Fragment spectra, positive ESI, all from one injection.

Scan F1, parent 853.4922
strong (>30%): 127.038 [C6H7O3+] 169.048 187.061 [C8H11O5+] 247.083 [C10H15O7+] 379.119 [C22H19O6+] 457.365 [C30H49O3+]
medium (5-30%): 81.034 [C5H5O+] 109.026 121.103 147.117 [C11H15+] 169.008 229.071 [C10H13O6+] 241.079 248.084 289.101 [C23H13+] 361.114 [C15H21O10+] 439.347 439.367
Annotation?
Tentative composition C45H73O15+. It comes off at 5.1 min.

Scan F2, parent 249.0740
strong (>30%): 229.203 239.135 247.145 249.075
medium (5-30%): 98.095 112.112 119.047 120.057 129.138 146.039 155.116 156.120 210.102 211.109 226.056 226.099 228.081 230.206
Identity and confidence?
Small ions: 98.095 C6H12N+. It comes off at 2.5 min.

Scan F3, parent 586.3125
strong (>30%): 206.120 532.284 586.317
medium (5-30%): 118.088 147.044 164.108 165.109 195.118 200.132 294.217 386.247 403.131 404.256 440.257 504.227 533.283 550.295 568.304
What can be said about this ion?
Precursor loses H2O to 568.304, 2 H2O to 550.295, 3 H2O to 532.284, C6H10O4 to 440.257. Small ions: 118.088 C5H12NO2+. It comes off at 2.8 min.

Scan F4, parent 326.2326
strong (>30%): 132.103 [C6H14NO2+] 177.127 [C12H17O+] 308.225 326.233 [C18H32NO4+ precursor]
medium (5-30%): 81.071 83.052 86.097 [C5H12N+] 107.088 133.102 [C10H13+] 209.186 218.955 249.956 262.218 [C17H28NO+ (loss of CH2O2 + H2O)] 269.881 275.011 306.670 314.079 317.174
What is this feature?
Ion C18H32NO4+, likely [M+H]+ of C18H31NO4; structure open. It comes off at 4.1 min.

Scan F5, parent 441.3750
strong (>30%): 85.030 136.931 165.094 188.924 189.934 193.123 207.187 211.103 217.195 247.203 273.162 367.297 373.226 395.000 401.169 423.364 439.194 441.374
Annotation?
Tentative composition C30H49O2+. Some main peaks are unassigned, so the spectrum may be mixed. It comes off at 4.9 min.

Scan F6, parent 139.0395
strong (>30%): 121.029 [C7H5O2+ (loss of H2O)] 139.039 [C7H7O3+ precursor]
medium (5-30%): 94.068 95.048 [C6H7O+ (loss of CO2)] 98.023
Best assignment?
Ion C7H7O3+, likely [M+H]+ of C7H6O3; structure open. It comes off at 1.2 min.
Candidates for C7H6O3 [M+H]+, with the chance of each: 5-oxocyclohexa-1,3-diene-1-carboxylic acid, O=C1C=CC=C(C(=O)O)C1, p=7%; 4-Hydroxybenzoic acid, O=C(O)c1ccc(O)cc1, p=4%; something else, p=89%

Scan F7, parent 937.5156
strong (>30%): 169.051 [C8H9O4+] 331.101 [C14H19O9+]
medium (5-30%): 109.029 [C6H5O2+] 127.039 [C6H7O3+] 139.037 162.116 231.181 271.081 [C12H15O7+] 332.112 439.366 457.370 [C30H49O3+]
weak (<5%): 110.035 120.077 211.063 315.249 421.344 [C30H45O+] 440.337 648.043
Which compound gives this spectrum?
Ion C49H77O17+, likely [M+H]+ of C49H76O17; structure open. It comes off at 5.8 min.

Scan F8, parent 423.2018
strong (>30%): 167.071 [C9H11O3+] 180.102 193.085 [C11H13O3+]
medium (5-30%): 124.075 131.048 [C9H7O+] 168.077 181.083 189.019 226.914 233.115 237.108 256.892 303.173 323.130 [C20H19O4+] 355.153 [C21H23O5+ (loss of CH8O3)] 356.160 361.129 [C19H21O7+ (loss of C3H10O)] 387.184 [C22H27O6+ (loss of 2 H2O)]
Best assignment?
Ion C22H31O8+, likely [M+H]+ of C22H30O8; structure open. It comes off at 3.0 min.
Candidates for C22H30O8 [M+H]+, with the chance of each: 5,5'-Dimethoxysecoisolariciresinol, COc1cc(CC(CO)C(CO)Cc2cc(OC)c(O)c(OC)c2)cc(OC)c1O, p=39%; 1,4-bis(3,4,5-trimethoxyphenyl)butane-1,4-diol, COc1cc(C(O)CCC(O)c2cc(OC)c(OC)c(OC)c2)cc(OC)c1OC, p=3%; something else, p=58%

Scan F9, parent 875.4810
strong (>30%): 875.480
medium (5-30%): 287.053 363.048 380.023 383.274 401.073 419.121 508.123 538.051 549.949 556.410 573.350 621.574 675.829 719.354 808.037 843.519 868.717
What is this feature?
Tentative composition C45H72NaO15+. A better scan would help confirm this. It comes off at 5.1 min.

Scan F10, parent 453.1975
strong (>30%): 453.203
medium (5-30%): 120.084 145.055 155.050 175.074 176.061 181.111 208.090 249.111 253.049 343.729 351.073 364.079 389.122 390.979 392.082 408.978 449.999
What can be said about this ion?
Tentative composition C23H30N2NaO6+. This ion alone may not settle the call. It comes off at 2.9 min.

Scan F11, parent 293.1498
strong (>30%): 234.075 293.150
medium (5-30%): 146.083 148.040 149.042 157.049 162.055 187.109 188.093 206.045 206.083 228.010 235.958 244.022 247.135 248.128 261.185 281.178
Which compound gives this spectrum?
Tentative composition C15H21N2O4+. It comes off at 0.8 min.

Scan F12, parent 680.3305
strong (>30%): 126.055 [C6H8NO2+] 138.059 186.077 [C8H12NO4+] 204.087 [C8H14NO5+]
medium (5-30%): 102.068 104.105 144.065 [C6H10NO3+] 187.084 187.102 205.087 [C12H13O3+] 254.792 355.198 [C15H31O9+] 468.167 479.866 494.775 537.898 600.763 669.939
Best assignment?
Tentative composition C34H50NO13+. It comes off at 2.1 min.

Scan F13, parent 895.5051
strong (>30%): 169.051 [C8H9O4+] 289.090 [C12H17O8+]
medium (5-30%): 109.028 [C6H5O2+] 127.041 173.131 189.167 229.071 [C10H13O6+] 271.086 290.104 421.361 457.374 458.370 490.578 524.507 536.309 619.327 776.495 859.989
Identity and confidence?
Tentative composition C47H75O16+. A better scan would help confirm this. It comes off at 5.4 min.

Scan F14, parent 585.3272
strong (>30%): 217.119 314.173 585.329 [C26H45N6O9+ precursor]
medium (5-30%): 155.085 [C12H11+] 171.114 187.109 314.127 339.005 368.728 399.022 399.492 427.523 435.469 445.416 465.277 543.056 560.651 567.311 [C26H43N6O8+ (loss of H2O)]
Identity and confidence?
Ion C26H45N6O9+, likely [M+H]+ of C26H44N6O9; structure open. A better scan would help confirm this. It comes off at 1.9 min.
Candidates for C26H44N6O9 [M+H]+, with the chance of each: CC(N)C(=O)NC(C(=O)NC(C(=O)N1CCCC1C(=O)N1CCCC1C(=O)NC(C(=O)O)C(C)O)C(C)O)C(C)C (in silico), p=12%; something else, p=88%

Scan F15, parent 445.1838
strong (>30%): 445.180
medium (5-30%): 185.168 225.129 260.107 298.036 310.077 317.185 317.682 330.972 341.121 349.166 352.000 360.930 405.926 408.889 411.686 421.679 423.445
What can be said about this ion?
Tentative composition C22H30NaO8+. This ion alone may not settle the call. It comes off at 3.0 min.

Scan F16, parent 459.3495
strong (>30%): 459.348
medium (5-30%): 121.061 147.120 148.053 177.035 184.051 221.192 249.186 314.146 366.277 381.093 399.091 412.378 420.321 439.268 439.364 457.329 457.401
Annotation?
Tentative composition C29H47O4+. A better scan would help confirm this. It comes off at 5.3 min.

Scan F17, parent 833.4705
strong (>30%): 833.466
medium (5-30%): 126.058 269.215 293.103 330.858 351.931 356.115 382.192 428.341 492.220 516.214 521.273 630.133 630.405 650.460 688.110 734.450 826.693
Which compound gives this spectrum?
Tentative composition C43H70NaO14+. A better scan would help confirm this. It comes off at 4.7 min.

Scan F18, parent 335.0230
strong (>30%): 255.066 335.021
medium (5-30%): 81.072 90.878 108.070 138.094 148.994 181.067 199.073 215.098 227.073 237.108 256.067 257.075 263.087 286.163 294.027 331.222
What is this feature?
Tentative composition C15H11O7S+. It comes off at 2.8 min.

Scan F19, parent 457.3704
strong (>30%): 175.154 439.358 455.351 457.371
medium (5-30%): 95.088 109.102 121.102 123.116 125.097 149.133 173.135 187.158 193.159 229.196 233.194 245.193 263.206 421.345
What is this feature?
Tentative composition C30H49O3+. It comes off at 5.7 min.

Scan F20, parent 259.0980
strong (>30%): 149.061 [C9H9O2+] 259.097 [C15H15O4+ precursor]
medium (5-30%): 119.054 121.063 122.067 132.091 147.115 150.060 165.049 176.114 185.089 199.028 214.100 232.040 241.086 [C15H13O3+ (loss of H2O)]
weak (<5%): 153.075 166.059 251.132
What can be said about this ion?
Ion C15H15O4+, likely [M+H]+ of C15H14O4; structure open. It comes off at 4.0 min.
Candidates for C15H14O4 [M+H]+, with the chance of each: (4-hydroxyphenyl) 4-ethoxybenzoate, CCOc1ccc(C(=O)Oc2ccc(O)cc2)cc1, p=10%; something else, p=90%

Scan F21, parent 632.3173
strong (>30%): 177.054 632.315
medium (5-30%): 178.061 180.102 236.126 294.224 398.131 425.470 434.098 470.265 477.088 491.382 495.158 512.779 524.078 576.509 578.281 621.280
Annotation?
Precursor loses C6H10O5 to 470.265. It comes off at 2.7 min.

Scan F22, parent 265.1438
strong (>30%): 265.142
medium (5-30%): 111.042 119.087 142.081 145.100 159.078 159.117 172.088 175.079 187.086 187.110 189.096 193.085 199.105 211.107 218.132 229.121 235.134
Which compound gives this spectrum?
The ion is C15H21O4+. It comes off at 2.7 min.

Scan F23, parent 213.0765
strong (>30%): 153.055 [C8H9O3+ (loss of C2H4O2)]
medium (5-30%): 95.060 95.082 115.983 135.011 152.954 153.035 154.055 162.010 162.032 171.031 175.003 195.062 196.075 200.078 211.020
weak (<5%): 97.065 [C6H9O+] 137.014
Best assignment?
Ion C10H13O5+, likely [M+H]+ of C10H12O5; structure open. It comes off at 1.9 min.

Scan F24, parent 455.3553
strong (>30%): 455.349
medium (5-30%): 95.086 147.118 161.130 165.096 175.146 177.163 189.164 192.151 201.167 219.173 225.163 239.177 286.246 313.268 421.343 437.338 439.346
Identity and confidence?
The ion is C30H47O3+. A better scan would help confirm this. It comes off at 5.7 min.

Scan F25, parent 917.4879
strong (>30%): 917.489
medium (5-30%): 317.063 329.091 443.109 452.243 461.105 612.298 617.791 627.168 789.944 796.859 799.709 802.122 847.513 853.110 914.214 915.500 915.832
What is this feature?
Tentative composition C47H74NaO16+. It comes off at 5.4 min.

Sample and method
Sample origin: Homo sapiens
Mass spectrometer: impact
Sample: extract: ethanol-water (9:1); time: day 24; material: feces; method: C18 reverse phase, ESI positive, Maxis Impact HD; clinical group: healthy
Project: Malawi Legume Study
Tags: Stool, metabolomics
MassIVE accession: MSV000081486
